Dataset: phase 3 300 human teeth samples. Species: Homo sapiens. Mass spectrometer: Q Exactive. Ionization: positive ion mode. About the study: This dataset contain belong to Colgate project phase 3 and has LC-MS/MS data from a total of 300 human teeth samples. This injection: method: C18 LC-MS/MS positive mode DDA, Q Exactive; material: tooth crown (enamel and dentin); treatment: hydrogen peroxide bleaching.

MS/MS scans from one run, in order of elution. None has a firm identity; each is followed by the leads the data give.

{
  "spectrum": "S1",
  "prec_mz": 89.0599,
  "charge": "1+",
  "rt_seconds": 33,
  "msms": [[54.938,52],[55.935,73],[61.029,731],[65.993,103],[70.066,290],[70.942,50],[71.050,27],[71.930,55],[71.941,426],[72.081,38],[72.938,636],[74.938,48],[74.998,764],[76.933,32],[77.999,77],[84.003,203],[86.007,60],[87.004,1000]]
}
Losses from the precursor: C2H4 to 61.029. By mass alone: 61.029 C2H5O2+. No formula scored well. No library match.

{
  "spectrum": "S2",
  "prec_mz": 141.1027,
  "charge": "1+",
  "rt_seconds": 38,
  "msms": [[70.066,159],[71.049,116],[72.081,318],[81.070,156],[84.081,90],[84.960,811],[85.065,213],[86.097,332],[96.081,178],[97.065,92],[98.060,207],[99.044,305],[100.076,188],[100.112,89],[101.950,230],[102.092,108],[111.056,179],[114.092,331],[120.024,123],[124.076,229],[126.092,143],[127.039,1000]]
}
Best ion formula, uncertain: C7H13N2O+. May be an in-source fragment.
Peak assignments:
- 124.076 = C7H10NO+ (NH3 lost)
- 114.092 = C6H12NO+ (HCN lost)
- 111.056 = C5H7N2O+ (C2H6 lost)
- 102.092 = C5H12NO+ (C2HN lost)
- 100.076 = C5H10NO+ (C2H3N lost)
- 98.060 = C5H8NO+ (C2H5N lost)
- 97.065 = C6H9O+ (CH4N2 lost)
- 96.081 = C6H10N+ (CH3NO lost)
- 86.097 = C5H12N+ (C2HNO lost)
- 85.065 = C5H9O+ (C2H4N2 lost)
- 84.081 = C5H10N+ (C2H3NO lost)
- 81.070 = C6H9+ (CH4N2O lost)
- 72.081 = C4H10N+ (C3H3NO lost)
- 71.049 = C4H7O+ (C3H6N2 lost)
- 70.066 = C4H8N+ (C3H5NO lost)

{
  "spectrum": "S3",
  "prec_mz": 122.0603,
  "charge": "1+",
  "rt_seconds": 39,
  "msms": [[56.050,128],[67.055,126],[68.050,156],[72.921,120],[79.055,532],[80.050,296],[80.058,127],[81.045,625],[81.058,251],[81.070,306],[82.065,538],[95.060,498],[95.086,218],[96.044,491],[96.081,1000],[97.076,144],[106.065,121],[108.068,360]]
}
Best ion formula, uncertain: C7H8NO+. Much of the strong signal is not assigned to this ion.
